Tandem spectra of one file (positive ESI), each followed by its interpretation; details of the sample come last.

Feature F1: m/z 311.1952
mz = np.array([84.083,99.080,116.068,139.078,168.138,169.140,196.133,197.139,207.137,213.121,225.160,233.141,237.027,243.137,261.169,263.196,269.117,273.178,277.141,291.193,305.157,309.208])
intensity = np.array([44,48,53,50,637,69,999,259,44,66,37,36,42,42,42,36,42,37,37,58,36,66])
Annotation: Ion C16H27N2O4+, likely [M+H]+ of C16H26N2O4; structure open. Class: Carboxylic acids and derivatives. RT 209 s.
Possible structures for C16H26N2O4 [M+H]+ (probability): CC(C)(C)CC(=O)N1CCCC1C(=O)N1CCC(C(=O)O)C1 13%; CCCCCC(=O)N1CCCC1C(=O)N1CCCC1C(=O)O (in silico) 6%; none of these 81%
Fragment ions: 99.080 C6H11O+; 168.138 C10H18NO+; 196.133 C11H18NO2+; 207.137 C13H19O2+

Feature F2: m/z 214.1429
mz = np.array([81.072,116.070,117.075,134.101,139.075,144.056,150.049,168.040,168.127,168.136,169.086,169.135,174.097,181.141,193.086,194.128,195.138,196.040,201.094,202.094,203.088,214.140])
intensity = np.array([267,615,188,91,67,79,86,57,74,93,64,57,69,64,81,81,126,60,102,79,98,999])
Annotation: Precursor loses C2H7N to 169.086. By mass alone: 169.135 C9H17N2O+, 116.070 C5H10NO2+. RT 209 s.

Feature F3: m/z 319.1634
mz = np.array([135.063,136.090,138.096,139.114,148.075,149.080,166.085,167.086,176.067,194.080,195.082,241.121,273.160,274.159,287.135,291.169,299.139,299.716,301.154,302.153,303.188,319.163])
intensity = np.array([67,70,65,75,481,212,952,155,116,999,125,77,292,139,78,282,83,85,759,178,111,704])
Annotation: Ion C17H23N2O4+, likely [M+H]+ of C17H22N2O4; structure open. This scan alone may not settle the call. RT 210 s.
Possible structures for C17H22N2O4 [M+H]+ (probability): CCc1c(Cc2[nH]c(C(=O)O)c(C)c2CC)[nH]c(C(=O)O)c1C 11%; none of these 89%
Fragment ions: 166.085 C9H12NO2+; 241.121 C16H17O2+ (loss of CH6N2O2); 273.160 C16H21N2O2+ (loss of CH2O2); 291.169 C16H23N2O3+ (loss of CO); 301.154 C17H21N2O3+ (loss of H2O); 319.163 precursor

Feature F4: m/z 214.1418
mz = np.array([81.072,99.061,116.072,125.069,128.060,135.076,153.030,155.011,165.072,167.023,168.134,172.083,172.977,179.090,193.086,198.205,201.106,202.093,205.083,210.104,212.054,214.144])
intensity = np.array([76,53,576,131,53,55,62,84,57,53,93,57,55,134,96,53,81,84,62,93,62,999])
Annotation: The ion is C11H20NO3+. This scan alone may not settle the call. RT 210 s.

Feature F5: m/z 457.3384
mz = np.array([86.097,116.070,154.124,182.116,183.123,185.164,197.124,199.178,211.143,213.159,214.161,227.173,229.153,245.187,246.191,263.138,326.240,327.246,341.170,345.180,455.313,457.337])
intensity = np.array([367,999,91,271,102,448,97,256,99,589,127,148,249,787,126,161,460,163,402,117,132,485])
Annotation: Ion C23H45N4O5+, likely [M+H]+ of C23H44N4O5; structure open. This scan alone may not settle the call. RT 210 s.
Fragment ions: 86.097 C5H12N+; 116.070 C5H10NO2+; 154.124 C9H16NO+; 182.116 C8H14N4O+•; 183.123 C8H15N4O+; 197.124 C5H17N4O4+; 213.159 C11H21N2O2+; 245.187 C12H25N2O3+; 457.337 precursor

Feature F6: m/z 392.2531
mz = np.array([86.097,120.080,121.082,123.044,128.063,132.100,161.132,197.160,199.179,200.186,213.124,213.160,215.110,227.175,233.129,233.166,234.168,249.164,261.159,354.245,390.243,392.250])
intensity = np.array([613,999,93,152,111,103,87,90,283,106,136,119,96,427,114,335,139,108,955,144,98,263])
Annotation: Ion C21H34N3O4+, likely [M+H]+ of C21H33N3O4; structure open. RT 211 s.
Possible structures for C21H33N3O4 [M+H]+ (probability): Phe-Leu-Leu, CC(C)CC(NC(=O)C(CC(C)C)NC(=O)C(N)Cc1ccccc1)C(=O)O 10%; Phe-Leu-Ile, CCC(C)C(NC(=O)C(CC(C)C)NC(=O)C(N)Cc1ccccc1)C(=O)O 9%; Phe-Ile-Leu, CCC(C)C(NC(=O)C(N)Cc1ccccc1)C(=O)NC(CC(C)C)C(=O)O 9%; Leu-Phe-Leu, CC(C)CC(N)C(=O)NC(Cc1ccccc1)C(=O)NC(CC(C)C)C(=O)O 6%; Leu-Leu-Phe, CC(C)CC(N)C(=O)NC(CC(C)C)C(=O)NC(Cc1ccccc1)C(=O)O 5%; none of these 61%
Fragment ions: 86.097 C5H12N+; 120.080 C8H10N+; 123.044 C7H7O2+; 128.063 C10H8+•; 161.132 C12H17+; 199.179 C11H23N2O+; 213.124 C10H17N2O3+; 213.160 C11H21N2O2+; 227.175 C12H23N2O2+; 233.129 C13H17N2O2+; 233.166 C14H21N2O+; 249.164 C19H21+; 261.159 C15H21N2O2+; 392.250 precursor

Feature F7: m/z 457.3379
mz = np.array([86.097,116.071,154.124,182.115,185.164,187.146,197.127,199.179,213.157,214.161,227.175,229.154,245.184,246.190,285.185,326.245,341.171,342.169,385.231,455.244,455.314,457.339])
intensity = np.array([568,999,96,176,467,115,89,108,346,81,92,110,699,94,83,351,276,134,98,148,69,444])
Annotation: The ion is C23H45N4O5+. This scan alone may not settle the call. RT 211 s.

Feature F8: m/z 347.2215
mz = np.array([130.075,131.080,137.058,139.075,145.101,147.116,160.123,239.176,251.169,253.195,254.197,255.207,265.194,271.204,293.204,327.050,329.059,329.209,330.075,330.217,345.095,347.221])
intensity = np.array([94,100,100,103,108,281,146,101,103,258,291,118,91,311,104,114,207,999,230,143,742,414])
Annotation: The ion is C21H31O4+. RT 212 s.

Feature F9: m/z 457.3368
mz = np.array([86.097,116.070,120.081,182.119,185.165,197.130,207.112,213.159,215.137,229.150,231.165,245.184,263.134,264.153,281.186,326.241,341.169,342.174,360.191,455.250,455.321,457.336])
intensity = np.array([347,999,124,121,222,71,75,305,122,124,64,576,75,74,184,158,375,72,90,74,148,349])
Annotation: Ion C23H45N4O5+, likely [M+H]+ of C23H44N4O5; structure open. RT 212 s.

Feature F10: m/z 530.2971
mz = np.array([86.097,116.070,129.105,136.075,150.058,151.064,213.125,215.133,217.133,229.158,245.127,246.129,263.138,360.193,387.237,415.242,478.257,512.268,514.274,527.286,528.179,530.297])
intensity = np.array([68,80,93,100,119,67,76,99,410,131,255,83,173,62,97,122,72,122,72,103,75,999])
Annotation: Ion formula probably C27H40N5O6+. This scan alone may not settle the call. RT 213 s.
Fragment ions: 86.097 C5H12N+; 136.075 C6H8N4+•; 151.064 C8H9NO2+•; 213.125 C10H17N2O3+; 217.133 C13H17N2O+; 229.158 C16H21O+; 415.242 C18H33N5O6+•; 478.257 C27H34N4O4+•; 530.297 precursor

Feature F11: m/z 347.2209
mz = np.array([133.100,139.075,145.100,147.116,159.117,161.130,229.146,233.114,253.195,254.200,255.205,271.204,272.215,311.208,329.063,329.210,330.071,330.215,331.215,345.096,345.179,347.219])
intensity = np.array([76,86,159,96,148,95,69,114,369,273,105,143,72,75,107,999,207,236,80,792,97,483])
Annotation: The ion is C21H31O4+. RT 213 s.

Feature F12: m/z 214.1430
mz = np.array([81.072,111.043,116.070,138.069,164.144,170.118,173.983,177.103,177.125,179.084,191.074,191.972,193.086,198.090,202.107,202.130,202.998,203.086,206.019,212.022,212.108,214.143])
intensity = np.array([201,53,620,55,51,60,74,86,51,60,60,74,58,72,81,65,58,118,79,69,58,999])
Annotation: The ion is C11H20NO3+. This scan alone may not settle the call. RT 213 s.

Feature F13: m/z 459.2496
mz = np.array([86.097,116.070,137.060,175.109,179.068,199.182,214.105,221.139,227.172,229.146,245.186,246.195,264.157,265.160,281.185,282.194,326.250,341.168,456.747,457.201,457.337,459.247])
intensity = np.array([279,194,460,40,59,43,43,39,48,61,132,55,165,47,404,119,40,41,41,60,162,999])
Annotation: By mass alone: 116.070 C5H10NO2+, 86.097 C5H12N+. Possible markers: 86.097 (leucine or isoleucine immonium). RT 215 s.

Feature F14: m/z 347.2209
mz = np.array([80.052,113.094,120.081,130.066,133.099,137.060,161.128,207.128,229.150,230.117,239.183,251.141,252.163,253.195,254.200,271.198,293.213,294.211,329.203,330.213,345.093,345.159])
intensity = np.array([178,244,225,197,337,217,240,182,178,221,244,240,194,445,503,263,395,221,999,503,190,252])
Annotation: By mass alone: 130.066 C9H8N+, 120.081 C8H10N+. Possible markers: 130.066 (indole methylene), 120.081 (phenylalanine immonium). RT 216 s.

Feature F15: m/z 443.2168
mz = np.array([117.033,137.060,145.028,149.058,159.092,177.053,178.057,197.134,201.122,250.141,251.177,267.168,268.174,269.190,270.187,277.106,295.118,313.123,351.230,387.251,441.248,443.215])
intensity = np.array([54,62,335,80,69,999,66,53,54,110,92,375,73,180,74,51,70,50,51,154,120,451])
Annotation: The ion is C24H31N2O6+. RT 218 s.

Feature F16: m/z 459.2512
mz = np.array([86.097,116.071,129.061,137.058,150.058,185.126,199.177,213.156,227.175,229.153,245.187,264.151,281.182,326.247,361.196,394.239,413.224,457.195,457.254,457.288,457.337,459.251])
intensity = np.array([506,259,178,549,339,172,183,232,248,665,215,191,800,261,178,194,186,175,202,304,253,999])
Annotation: By mass alone: 116.071 C5H10NO2+, 86.097 C5H12N+. Possible markers: 86.097 (leucine or isoleucine immonium). RT 218 s.

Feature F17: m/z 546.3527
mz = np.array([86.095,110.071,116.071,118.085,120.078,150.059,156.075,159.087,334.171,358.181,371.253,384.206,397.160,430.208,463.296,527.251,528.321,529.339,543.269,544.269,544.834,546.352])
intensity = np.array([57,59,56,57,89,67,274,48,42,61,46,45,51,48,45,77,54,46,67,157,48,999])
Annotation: The ion is C30H48N3O6+. This scan alone may not settle the call. RT 219 s.

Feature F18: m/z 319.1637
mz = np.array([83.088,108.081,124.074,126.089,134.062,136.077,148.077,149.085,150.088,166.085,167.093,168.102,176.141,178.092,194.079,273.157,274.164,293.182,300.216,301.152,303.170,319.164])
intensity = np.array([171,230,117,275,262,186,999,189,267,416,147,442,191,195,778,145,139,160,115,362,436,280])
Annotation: Ion formula probably C17H23N2O4+. This scan alone may not settle the call. RT 220 s.

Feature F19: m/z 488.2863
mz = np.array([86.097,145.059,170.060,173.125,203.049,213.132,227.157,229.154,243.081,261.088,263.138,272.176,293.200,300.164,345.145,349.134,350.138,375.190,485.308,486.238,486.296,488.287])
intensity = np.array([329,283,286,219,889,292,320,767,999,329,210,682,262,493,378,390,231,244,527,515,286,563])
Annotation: Ion formula probably C25H38N5O5+. This scan alone may not settle the call. RT 220 s.
Fragment ions: 170.060 C11H8NO+; 229.154 C11H21N2O3+; 243.081 C18H11O+; 261.088 C13H13N2O4+; 263.138 C14H19N2O3+; 272.176 C16H22N3O+; 293.200 C20H25N2+; 345.145 C18H21N2O5+; 488.287 precursor

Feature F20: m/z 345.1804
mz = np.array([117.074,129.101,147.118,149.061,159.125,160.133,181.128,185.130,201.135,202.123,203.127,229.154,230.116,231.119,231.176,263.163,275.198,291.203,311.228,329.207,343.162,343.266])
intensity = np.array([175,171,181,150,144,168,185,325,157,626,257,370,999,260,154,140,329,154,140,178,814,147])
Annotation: Ion formula probably C19H25N2O4+. RT 221 s.

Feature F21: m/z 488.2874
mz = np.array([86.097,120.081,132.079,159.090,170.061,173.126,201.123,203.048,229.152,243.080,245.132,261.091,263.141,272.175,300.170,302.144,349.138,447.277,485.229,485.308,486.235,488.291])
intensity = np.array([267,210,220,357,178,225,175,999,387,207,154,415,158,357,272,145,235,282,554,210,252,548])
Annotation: By mass alone: 120.081 C8H10N+, 86.097 C5H12N+. Possible markers: 120.081 (phenylalanine immonium), 86.097 (leucine or isoleucine immonium). RT 221 s.

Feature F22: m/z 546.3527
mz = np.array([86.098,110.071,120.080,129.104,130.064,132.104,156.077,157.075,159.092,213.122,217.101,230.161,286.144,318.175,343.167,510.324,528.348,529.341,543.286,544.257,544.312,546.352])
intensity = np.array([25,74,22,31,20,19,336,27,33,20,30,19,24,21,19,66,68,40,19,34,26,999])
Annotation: Ion C30H48N3O6+, likely [M+H]+ of C30H47N3O6; structure open. RT 222 s.
Fragment ions: 110.071 C5H8N3+; 156.077 C6H10N3O2+; 157.075 C10H9N2+; 159.092 C10H11N2+; 213.122 C10H17N2O3+; 217.101 C17H13+; 286.144 C17H20NO3+; 343.167 C19H23N2O4+; 546.352 precursor

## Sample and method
Organism or sample type: Mus musculus
Instrument: maXis
Study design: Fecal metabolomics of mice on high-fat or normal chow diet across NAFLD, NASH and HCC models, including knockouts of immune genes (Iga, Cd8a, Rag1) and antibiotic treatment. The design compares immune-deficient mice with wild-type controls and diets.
Health: NASH driven HCC, TGFbrko
Strain: FVB
Method: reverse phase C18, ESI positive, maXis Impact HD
Time: 5 months
Material: feces
Extract: ethanol-water (9:1)
Treatment: high-fat diet
Antibiotics: none
Project: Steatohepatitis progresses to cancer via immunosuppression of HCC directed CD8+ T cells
